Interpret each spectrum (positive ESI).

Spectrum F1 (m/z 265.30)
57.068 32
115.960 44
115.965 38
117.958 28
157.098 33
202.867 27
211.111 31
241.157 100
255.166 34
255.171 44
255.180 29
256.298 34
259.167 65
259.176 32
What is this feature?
No annotation. RT 1877 s.

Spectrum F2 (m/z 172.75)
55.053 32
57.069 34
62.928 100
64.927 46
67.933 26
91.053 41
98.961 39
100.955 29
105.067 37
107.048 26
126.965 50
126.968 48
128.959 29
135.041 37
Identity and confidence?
Unassigned. RT 1878 s.

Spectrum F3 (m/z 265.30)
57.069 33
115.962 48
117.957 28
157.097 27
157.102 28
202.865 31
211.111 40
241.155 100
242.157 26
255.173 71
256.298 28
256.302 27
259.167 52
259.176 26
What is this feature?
Unknown. RT 1878 s.

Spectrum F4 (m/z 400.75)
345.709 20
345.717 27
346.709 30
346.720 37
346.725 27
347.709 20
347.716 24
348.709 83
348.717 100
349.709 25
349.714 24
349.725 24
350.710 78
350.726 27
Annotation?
Reads as inorganic or metal-containing ion. A better scan would help confirm this. Estimated probability 0.78. RT 1878 s.

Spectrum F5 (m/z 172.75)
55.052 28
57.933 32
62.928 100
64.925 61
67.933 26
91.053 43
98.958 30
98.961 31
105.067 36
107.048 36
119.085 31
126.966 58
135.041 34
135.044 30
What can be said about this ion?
Unassigned. RT 1878 s.

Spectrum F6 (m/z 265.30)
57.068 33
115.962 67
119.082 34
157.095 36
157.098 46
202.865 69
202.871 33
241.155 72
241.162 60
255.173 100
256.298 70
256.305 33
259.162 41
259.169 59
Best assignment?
Not annotated. RT 1878 s.

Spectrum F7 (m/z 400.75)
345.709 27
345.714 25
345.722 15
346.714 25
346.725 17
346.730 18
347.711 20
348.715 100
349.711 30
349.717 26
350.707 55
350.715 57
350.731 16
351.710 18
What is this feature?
Reads as inorganic or metal-containing ion. Estimated probability 0.65. RT 1879 s.

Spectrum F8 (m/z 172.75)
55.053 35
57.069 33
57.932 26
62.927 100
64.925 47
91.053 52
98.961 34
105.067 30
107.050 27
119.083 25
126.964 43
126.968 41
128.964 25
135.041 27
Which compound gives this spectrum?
No confident match or formula. RT 1879 s.

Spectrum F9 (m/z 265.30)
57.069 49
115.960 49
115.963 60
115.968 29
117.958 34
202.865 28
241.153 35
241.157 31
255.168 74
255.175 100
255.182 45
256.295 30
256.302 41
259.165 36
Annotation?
No annotation. RT 1879 s.

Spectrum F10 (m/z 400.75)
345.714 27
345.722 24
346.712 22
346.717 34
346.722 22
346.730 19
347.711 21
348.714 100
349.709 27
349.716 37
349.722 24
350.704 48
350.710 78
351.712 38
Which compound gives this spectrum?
Reads as inorganic or metal-containing ion. Estimated probability 0.65. RT 1879 s.

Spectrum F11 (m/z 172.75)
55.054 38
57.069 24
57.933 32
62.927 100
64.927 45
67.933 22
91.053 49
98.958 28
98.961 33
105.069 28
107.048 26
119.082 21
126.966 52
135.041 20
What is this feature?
Unassigned. RT 1880 s.

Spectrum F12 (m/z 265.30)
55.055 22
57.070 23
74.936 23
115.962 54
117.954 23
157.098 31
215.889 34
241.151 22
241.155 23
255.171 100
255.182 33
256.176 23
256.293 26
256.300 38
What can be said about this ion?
By mass alone: 57.070 C4H9+. RT 1880 s.

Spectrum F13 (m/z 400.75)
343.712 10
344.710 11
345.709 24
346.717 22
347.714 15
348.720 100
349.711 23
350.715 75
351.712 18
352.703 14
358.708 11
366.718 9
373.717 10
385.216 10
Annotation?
Reads as inorganic or metal-containing ion. Estimated probability 0.80. RT 1880 s.

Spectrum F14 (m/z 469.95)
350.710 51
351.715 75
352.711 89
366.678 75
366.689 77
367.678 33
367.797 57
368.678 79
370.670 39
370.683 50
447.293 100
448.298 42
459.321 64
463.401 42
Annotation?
Reads as inorganic or metal-containing ion. A better scan would help confirm this. Estimated probability 0.78. RT 1880 s.

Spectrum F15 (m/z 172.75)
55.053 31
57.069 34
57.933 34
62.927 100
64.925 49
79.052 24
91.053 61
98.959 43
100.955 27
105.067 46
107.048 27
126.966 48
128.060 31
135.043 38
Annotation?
No confident match or formula. RT 1880 s.

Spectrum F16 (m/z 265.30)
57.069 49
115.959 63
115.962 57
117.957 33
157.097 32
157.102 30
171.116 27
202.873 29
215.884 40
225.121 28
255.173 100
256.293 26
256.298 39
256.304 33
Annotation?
Not annotated. RT 1880 s.

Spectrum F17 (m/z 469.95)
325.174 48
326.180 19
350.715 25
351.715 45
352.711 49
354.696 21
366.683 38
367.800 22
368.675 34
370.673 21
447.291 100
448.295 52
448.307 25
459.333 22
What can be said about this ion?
Reads as inorganic or metal-containing ion. Estimated probability 0.80. RT 1881 s.

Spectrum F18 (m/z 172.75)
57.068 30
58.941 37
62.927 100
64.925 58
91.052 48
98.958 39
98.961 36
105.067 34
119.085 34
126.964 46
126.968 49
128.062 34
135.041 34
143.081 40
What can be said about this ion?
Not annotated. RT 1881 s.

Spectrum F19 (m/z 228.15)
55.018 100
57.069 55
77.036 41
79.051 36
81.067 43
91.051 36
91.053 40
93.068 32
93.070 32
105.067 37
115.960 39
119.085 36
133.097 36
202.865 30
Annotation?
By mass alone: 93.070 C7H9+. RT 1881 s.

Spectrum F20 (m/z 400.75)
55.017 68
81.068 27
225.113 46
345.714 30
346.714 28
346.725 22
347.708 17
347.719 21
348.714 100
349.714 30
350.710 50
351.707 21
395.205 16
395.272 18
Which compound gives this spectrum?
Reads as inorganic or metal-containing ion. Estimated probability 0.80. RT 1881 s.

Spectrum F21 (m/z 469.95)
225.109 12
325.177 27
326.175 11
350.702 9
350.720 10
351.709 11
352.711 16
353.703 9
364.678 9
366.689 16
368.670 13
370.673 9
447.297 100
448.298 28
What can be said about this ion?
Reads as inorganic or metal-containing ion. A better scan would help confirm this. Estimated probability 0.78. RT 1881 s.

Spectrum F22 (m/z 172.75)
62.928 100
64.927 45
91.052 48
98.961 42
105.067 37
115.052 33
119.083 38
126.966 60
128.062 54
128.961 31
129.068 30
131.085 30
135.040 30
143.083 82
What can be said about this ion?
No confident match or formula. RT 1882 s.

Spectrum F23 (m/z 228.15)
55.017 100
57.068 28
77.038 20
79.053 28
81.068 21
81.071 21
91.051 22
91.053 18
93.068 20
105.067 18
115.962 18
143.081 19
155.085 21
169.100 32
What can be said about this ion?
Unknown. RT 1882 s.

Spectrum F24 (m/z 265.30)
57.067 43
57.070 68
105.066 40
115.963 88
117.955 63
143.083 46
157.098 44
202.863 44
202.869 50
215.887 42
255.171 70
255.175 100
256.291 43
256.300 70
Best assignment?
By mass alone: 57.070 C4H9+. RT 1882 s.

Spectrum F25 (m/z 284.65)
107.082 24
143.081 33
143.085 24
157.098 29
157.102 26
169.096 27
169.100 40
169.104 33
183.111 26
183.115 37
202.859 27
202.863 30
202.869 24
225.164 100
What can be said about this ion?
Unknown. RT 1882 s.

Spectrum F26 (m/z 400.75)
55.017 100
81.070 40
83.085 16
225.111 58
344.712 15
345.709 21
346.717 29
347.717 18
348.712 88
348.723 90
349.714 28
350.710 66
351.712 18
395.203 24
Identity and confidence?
Reads as inorganic or metal-containing ion. Estimated probability 0.80. RT 1882 s.

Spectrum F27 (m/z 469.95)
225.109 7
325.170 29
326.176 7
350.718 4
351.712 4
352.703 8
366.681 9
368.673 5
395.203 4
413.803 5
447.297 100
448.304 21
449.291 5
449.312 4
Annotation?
Reads as inorganic or metal-containing ion. A better scan would help confirm this. Estimated probability 0.78. RT 1882 s.

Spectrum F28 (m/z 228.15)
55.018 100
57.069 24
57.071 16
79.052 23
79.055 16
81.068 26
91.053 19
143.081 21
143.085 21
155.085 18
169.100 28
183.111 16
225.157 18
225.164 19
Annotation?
By mass alone: 79.055 C6H7+. RT 1882 s.

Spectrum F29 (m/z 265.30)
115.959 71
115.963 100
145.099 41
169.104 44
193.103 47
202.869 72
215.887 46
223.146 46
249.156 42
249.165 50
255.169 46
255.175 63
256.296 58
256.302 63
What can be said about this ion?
No annotation. RT 1883 s.

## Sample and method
Source given for the study: Water
Material: drinking water passive sampler extract
Method: in-house method, reversed-phase LC-HRMS
